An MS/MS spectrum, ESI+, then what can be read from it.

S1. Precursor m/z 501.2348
86.0602(4%)
119.0492(8%) = C8H7O+
142.1224(3%)
259.1078(4%) = C14H15N2O3+
287.1024(32%) = C15H15N2O4+
305.1129(100%) = C15H17N2O5+
372.1441(3%)
372.1913(55%) = C20H26N3O4+
400.1865(6%) = C21H26N3O5+
Assignment: Best ion formula, uncertain: C25H33N4O7+. Estimated probability 0.64. Elutes at 2.8 min.

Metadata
Instrument: Q Exactive
Run type: blank
Method: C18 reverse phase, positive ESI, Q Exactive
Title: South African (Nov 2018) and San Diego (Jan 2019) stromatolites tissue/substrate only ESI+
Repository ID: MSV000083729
